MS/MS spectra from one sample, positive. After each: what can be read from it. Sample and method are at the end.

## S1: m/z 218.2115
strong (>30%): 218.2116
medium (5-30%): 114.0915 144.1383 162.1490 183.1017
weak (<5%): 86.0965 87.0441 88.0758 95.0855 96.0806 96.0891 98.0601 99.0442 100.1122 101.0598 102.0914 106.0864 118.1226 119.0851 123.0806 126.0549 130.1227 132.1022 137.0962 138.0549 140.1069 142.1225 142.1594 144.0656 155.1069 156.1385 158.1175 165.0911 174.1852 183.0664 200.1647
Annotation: The ion is C12H28NO2+. Elutes at 85 s.
Annotated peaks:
  86.0965 = C5H12N+
  87.0441 = C4H7O2+
  88.0758 = C4H10NO+
  95.0855 = C7H11+
  96.0806 = C6H10N+
  100.1122 = C6H14N+
  101.0598 = C5H9O2+
  102.0914 = C5H12NO+
  106.0864 = C4H12NO2+
  114.0915 = C6H12NO+
  118.1226 = C6H16NO+
  130.1227 = C7H16NO+ (loss of C5H12O)
  132.1022 = C6H14NO2+ (loss of C6H14)
  142.1594 = C9H20N+ (loss of C3H8O2)
  144.1383 = C8H18NO+ (loss of C4H10O)
  156.1385 = C9H18NO+ (loss of C3H10O)
  162.1490 = C8H20NO2+ (loss of C4H8)
  174.1852 = C10H24NO+ (loss of C2H4O)
  218.2116 = C12H28NO2+ (precursor)
Structure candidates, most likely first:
  dibutyl-bis(2-hydroxyethyl)azanium, CCCC[N+](CCO)(CCO)CCCC as [M]+: 0.30
  Dodecanoic acid, CCCCCCCCCCCC(=O)O as [M+NH4]+: 0.03
  not listed: 0.67

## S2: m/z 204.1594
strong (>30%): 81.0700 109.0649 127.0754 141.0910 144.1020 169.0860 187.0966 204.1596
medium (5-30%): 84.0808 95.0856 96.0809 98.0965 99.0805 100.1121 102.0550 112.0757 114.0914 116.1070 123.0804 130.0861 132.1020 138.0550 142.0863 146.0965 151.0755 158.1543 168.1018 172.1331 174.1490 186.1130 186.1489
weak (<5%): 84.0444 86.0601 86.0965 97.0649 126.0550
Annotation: Ion C10H22NO3+, likely [M+H]+ of C10H21NO3; structure open. Elutes at 114 s.
Annotated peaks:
  81.0700 = C6H9+
  84.0444 = C4H6NO+
  84.0808 = C5H10N+
  86.0601 = C4H8NO+
  86.0965 = C5H12N+
  95.0856 = C7H11+
  96.0809 = C6H10N+
  97.0649 = C6H9O+
  98.0965 = C6H12N+
  99.0805 = C6H11O+
  100.1121 = C6H14N+
  102.0550 = C4H8NO2+
  109.0649 = C7H9O+ (loss of C3H13NO2)
  112.0757 = C6H10NO+ (loss of C4H12O2)
  114.0914 = C6H12NO+ (loss of C4H10O2)
  116.1070 = C6H14NO+ (loss of C4H8O2)
  123.0804 = C8H11O+ (loss of C2H11NO2)
  127.0754 = C7H11O2+ (loss of C3H11NO)
  130.0861 = C6H12NO2+ (loss of C4H10O)
  132.1020 = C6H14NO2+ (loss of C4H8O)
  141.0910 = C8H13O2+ (loss of C2H9NO)
  142.0863 = C7H12NO2+ (loss of C3H10O)
  144.1020 = C7H14NO2+ (loss of C3H8O)
  158.1543 = C9H20NO+ (loss of CH2O2)
  172.1331 = C9H18NO2+ (loss of CH4O)
  174.1490 = C9H20NO2+ (loss of CH2O)
  186.1489 = C10H20NO2+ (loss of H2O)
  204.1596 = C10H22NO3+ (precursor)

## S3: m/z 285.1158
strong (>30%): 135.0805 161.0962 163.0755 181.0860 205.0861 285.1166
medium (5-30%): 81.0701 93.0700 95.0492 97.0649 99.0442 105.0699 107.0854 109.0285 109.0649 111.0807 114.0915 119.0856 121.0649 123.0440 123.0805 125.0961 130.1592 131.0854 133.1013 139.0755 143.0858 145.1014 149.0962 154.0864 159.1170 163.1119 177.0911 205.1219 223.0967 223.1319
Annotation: Fragments with one fitting formula: 163.1119 C11H15O+, 159.1170 C12H15+, 149.0962 C10H13O+, 145.1014 C11H13+, 143.0858 C11H11+, 139.0755 C8H11O2+, 135.0805 C9H11O+, 133.1013 C10H13+, 131.0854 C10H11+, 125.0961 C8H13O+, 123.0805 C8H11O+, 123.0440 C7H7O2+, 121.0649 C8H9O+, 119.0856 C9H11+, 111.0807 C7H11O+, 109.0649 C7H9O+, 109.0285 C6H5O2+, 107.0854 C8H11+, 105.0699 C8H9+, 99.0442 C5H7O2+, 97.0649 C6H9O+, 95.0492 C6H7O+, 93.0700 C7H9+, 81.0701 C6H9+. Elutes at 150 s.

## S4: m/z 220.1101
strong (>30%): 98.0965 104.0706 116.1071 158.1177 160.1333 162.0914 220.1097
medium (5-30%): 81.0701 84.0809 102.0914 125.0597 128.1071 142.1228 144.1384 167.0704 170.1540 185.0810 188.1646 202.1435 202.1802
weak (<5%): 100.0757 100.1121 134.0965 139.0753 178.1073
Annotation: Fragments with one fitting formula: 167.0704 C9H11O3+, 160.1333 C8H18NO2+, 158.1177 C8H16NO2+, 144.1384 C8H18NO+, 142.1228 C8H16NO+, 128.1071 C7H14NO+, 116.1071 C6H14NO+, 104.0706 C4H10NO2+, 102.0914 C5H12NO+, 98.0965 C6H12N+, 84.0809 C5H10N+, 81.0701 C6H9+. Elutes at 128 s.

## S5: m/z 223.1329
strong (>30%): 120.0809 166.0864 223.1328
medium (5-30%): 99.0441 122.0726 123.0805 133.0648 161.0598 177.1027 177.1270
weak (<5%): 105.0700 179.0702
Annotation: Mass differences fit CH2O2 to 177.1270. Fragments with one fitting formula: 166.0864 C9H12NO2+, 123.0805 C8H11O+, 99.0441 C5H7O2+. Elutes at 142 s.

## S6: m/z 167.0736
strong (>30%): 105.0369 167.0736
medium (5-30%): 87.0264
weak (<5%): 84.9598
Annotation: Likely 2-[2-(2-hydroxyethylsulfanyl)ethoxy]ethanol, OCCOCCSCCO (C6H14O3S, [M+H]+). Elutes at 38 s.
Annotated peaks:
  87.0264 = C4H7S+ (loss of C2H8O3)
  105.0369 = C4H9OS+ (loss of C2H6O2)
  167.0736 = C6H15O3S+ (precursor)
Structure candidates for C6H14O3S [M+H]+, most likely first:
  2-[2-(2-hydroxyethylsulfanyl)ethoxy]ethanol, OCCOCCSCCO: 0.70
  not listed: 0.30

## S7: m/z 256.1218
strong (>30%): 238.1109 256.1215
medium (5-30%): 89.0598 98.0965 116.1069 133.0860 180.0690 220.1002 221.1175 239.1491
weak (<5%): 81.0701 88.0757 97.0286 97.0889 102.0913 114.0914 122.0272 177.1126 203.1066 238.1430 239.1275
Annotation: Ion C9H22NO5S+, likely [M+H]+ of C9H21NO5S; structure open. Elutes at 50 s.
Annotated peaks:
  81.0701 = C6H9+
  89.0598 = C4H9O2+
  97.0286 = C5H5O2+
  98.0965 = C6H12N+
  102.0913 = C5H12NO+
  116.1069 = C6H14NO+
  133.0860 = C6H13O3+
  180.0690 = C6H14NO3S+ (loss of C3H8O2)
  220.1002 = C9H18NO3S+ (loss of 2 H2O)
  238.1109 = C9H20NO4S+ (loss of H2O)
  256.1215 = C9H22NO5S+ (precursor)
Structure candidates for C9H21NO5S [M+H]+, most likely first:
  3-[bis(2-hydroxypropyl)amino]propane-1-sulfonic acid, CC(O)CN(CCCS(=O)(=O)O)CC(C)O: 0.10
  not listed: 0.90

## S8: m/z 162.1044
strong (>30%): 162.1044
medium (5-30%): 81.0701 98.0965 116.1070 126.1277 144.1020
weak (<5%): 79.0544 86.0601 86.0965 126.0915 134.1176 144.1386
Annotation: Ion C8H17ClN+, likely [M+H]+ of C8H16ClN; structure open. Elutes at 74 s.
Annotated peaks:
  81.0701 = C6H9+ (loss of C2H8ClN)
  86.0965 = C5H12N+ (loss of C3H5Cl)
  98.0965 = C6H12N+ (loss of C2H5Cl)
  126.1277 = C8H16N+ (loss of HCl)
  162.1044 = C8H17ClN+ (precursor)

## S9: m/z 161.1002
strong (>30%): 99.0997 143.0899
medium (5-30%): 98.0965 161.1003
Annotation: The ion is C7H14NO3+. The selected precursor is its M+1 isotope peak. Elutes at 118 s.

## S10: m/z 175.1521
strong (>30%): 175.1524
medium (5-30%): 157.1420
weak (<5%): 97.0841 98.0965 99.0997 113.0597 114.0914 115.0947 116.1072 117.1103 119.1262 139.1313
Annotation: The ion is C9H20NO2+. The selected precursor is its M+1 isotope peak. Elutes at 55 s.

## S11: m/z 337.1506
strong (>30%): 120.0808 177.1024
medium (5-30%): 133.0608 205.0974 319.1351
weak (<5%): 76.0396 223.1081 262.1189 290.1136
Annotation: Tentatively NCC(=O)NC(Cc1ccccc1)C(=O)NCC(=O)NCC(=O)O or a related isomer (C15H20N4O5, [M+H]+). Elutes at 136 s.
Annotated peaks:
  76.0396 = C2H6NO2+
  120.0808 = C8H10N+
  133.0608 = C4H9N2O3+
  177.1024 = C10H13N2O+
  205.0974 = C11H13N2O2+
  223.1081 = C11H15N2O3+
Structure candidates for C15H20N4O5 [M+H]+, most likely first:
  NCC(=O)NC(Cc1ccccc1)C(=O)NCC(=O)NCC(=O)O: 0.68
  not listed: 0.32

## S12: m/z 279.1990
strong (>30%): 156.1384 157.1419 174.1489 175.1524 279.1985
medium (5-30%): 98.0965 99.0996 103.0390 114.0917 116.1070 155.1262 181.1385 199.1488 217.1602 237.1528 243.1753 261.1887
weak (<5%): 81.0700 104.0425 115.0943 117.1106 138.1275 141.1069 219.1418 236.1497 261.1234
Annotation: Best ion formula, uncertain: C13H28NO5+. The selected precursor is its M+1 isotope peak. Elutes at 46 s.

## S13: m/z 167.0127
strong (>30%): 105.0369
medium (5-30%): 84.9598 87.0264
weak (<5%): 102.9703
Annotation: Reads as inorganic or metal-containing ion. A better scan would help confirm this. Elutes at 36 s.

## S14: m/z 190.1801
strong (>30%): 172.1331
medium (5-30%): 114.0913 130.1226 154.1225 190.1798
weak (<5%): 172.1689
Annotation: Best ion formula, uncertain: C10H24NO2+. Much of the strong signal is not assigned to this ion. Elutes at 42 s.

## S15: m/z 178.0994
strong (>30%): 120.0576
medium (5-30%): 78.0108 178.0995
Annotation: Best ion formula, uncertain: C8H17ClNO+. Elutes at 96 s.
Annotated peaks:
  78.0108 = C2H5ClN+
  120.0576 = C5H11ClN+ (loss of C3H6O)
  178.0995 = C8H17ClNO+ (precursor)

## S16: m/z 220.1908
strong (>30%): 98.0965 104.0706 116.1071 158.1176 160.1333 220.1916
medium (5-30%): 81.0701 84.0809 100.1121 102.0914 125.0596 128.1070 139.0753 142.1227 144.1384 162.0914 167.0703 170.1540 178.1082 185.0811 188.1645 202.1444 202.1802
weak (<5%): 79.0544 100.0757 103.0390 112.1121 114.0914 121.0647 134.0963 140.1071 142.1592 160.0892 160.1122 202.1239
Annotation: Ion C11H26NO3+, likely [M+H]+ of C11H25NO3; structure open. Elutes at 126 s.
Annotated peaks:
  81.0701 = C6H9+
  84.0809 = C5H10N+
  98.0965 = C6H12N+
  100.0757 = C5H10NO+
  100.1121 = C6H14N+
  102.0914 = C5H12NO+
  103.0390 = C4H7O3+
  104.0706 = C4H10NO2+
  112.1121 = C7H14N+
  114.0914 = C6H12NO+
  116.1071 = C6H14NO+
  142.1227 = C8H16NO+ (loss of C3H10O2)
  144.1384 = C8H18NO+ (loss of C3H8O2)
  158.1176 = C8H16NO2+ (loss of C3H10O)
  160.1333 = C8H18NO2+ (loss of C3H8O)
  170.1540 = C10H20NO+ (loss of CH6O2)
  188.1645 = C10H22NO2+ (loss of CH4O)
  202.1802 = C11H24NO2+ (loss of H2O)
  220.1916 = C11H26NO3+ (precursor)

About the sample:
Source given for the study: environmental samples
Instrument: Q Exactive
Study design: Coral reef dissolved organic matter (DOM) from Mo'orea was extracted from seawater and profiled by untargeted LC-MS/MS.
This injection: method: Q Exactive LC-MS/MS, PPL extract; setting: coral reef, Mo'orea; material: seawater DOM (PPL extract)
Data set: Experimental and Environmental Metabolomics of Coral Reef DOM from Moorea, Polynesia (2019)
